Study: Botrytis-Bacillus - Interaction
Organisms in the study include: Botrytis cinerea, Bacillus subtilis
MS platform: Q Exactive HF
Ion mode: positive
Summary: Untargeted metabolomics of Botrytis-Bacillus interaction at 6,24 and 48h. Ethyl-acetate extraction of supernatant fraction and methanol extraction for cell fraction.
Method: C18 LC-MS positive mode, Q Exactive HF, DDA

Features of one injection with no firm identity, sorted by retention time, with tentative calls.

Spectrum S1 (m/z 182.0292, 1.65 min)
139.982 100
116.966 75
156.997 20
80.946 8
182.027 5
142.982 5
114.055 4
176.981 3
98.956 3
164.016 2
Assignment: Likely inorganic or metal-containing ion. (p = 0.80)

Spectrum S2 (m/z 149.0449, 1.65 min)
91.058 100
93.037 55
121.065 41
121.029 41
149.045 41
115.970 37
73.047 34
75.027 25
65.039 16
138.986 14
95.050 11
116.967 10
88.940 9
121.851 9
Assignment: Fragments with one fitting formula: 95.050 C6H7O+. No confident formula. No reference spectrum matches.

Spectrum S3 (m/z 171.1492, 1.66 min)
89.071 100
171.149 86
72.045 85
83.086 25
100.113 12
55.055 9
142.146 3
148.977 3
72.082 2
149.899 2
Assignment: C9H19N2O+; most likely C9H18N2O as [M+H]+. No structure assigned. (p = 0.90).
Peak assignments: 55.055: C4H7+ (C5H12N2O lost); 72.045: C3H6NO+ (C6H13N lost); 83.086: C6H11+ (C3H8N2O lost); 89.071: C3H9N2O+ (C6H10 lost); 100.113: C6H14N+ (C3H5NO lost); 171.149: precursor
Structure candidates for C9H18N2O [M+H]+, most likely first: 3-Cyclohexyl-1,1-dimethylurea, CN(C)C(=O)NC1CCCCC1: 28%; other: 72%

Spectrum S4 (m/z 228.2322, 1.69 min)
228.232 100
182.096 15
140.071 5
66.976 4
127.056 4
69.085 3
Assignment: The ion is C14H30NO+. A better scan would help confirm this.

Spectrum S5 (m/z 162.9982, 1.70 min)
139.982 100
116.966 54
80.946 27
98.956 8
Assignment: Likely inorganic or metal-containing ion. (p = 0.80)

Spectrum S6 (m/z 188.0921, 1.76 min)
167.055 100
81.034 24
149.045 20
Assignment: Likely siloxane background ion. (p = 0.95)

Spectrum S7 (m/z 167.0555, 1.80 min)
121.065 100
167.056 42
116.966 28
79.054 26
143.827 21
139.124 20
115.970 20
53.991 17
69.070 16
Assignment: Likely inorganic or metal-containing ion. A better scan would help confirm this. (p = 0.78)

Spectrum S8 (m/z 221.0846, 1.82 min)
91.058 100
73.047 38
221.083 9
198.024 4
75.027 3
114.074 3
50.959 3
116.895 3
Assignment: Likely metal adduct ion. (p = 0.97)

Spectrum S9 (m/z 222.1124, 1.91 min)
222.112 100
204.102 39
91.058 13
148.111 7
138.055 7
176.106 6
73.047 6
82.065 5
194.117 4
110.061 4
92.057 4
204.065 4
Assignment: C12H16NO3+; most likely C12H15NO3 as [M+H]+. No structure assigned. (p = 0.87).
Peak assignments: 82.065: C5H8N+ (C7H8O3 lost); 110.061: C6H8NO+ (C6H8O2 lost); 138.055: C7H8NO2+ (C5H8O lost); 148.111: C10H14N+ (C2H2O3 lost); 194.117: C11H16NO2+ (CO lost); 204.102: C12H14NO2+ (H2O lost); 222.112: precursor

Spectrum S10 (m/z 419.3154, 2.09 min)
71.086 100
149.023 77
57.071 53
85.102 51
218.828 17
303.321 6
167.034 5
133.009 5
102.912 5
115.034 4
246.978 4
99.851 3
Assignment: C26H43O4+; most likely C26H42O4 as [M+H]+. No structure assigned. Likely class: Benzene and substituted derivatives. (p = 0.96).
Peak assignments: 57.071: C4H9+; 71.086: C5H11+; 85.102: C6H13+; 149.023: C8H5O3+; 167.034: C8H7O4+
Structure candidates for C26H42O4 [M+H]+, most likely first: Diisononyl phthalate, CC(C)CCCCCCOC(=O)c1ccccc1C(=O)OCCCCCCC(C)C: 30%; Bis(3,5,5-trimethylhexyl) phthalate, CC(CCOC(=O)c1ccccc1C(=O)OCCC(C)CC(C)(C)C)CC(C)(C)C: 5%; bis(2,4-dimethylheptyl) benzene-1,2-dicarboxylate, CCCC(C)CC(C)COC(=O)c1ccccc1C(=O)OCC(C)CC(C)CCC: 3%; other: 62%

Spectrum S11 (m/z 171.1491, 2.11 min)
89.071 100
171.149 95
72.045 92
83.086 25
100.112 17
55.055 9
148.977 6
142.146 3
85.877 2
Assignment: C9H19N2O+; most likely C9H18N2O as [M+H]+. No structure assigned. (p = 0.90).
Peak assignments: 55.055: C4H7+ (C5H12N2O lost); 72.045: C3H6NO+ (C6H13N lost); 83.086: C6H11+ (C3H8N2O lost); 89.071: C3H9N2O+ (C6H10 lost); 100.112: C6H14N+ (C3H5NO lost); 171.149: precursor
Structure candidates for C9H18N2O [M+H]+, most likely first: 3-Cyclohexyl-1,1-dimethylurea, CN(C)C(=O)NC1CCCCC1: 28%; other: 72%

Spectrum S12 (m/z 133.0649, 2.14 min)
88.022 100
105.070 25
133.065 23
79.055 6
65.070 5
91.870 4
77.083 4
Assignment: Ion formula probably C9H9O+. A better scan would help confirm this. Much of the strong signal is not assigned to this ion.

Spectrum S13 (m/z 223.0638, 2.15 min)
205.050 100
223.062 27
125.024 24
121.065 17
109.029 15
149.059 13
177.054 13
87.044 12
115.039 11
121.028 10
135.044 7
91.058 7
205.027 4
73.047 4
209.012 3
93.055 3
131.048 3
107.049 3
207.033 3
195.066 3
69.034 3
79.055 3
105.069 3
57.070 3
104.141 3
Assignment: Likely metal adduct ion. A better scan would help confirm this. (p = 0.82)

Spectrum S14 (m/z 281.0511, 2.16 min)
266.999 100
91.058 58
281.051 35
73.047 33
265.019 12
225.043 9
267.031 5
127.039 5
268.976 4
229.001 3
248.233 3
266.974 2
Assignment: Likely siloxane background ion. (p = 0.95)

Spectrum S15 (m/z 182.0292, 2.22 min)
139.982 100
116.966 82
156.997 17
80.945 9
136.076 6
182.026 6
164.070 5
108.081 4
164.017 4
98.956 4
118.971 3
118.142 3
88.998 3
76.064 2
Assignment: Likely inorganic or metal-containing ion. (p = 0.80)

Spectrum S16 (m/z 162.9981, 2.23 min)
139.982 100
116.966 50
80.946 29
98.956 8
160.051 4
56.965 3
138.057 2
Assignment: Likely inorganic or metal-containing ion. (p = 0.80)
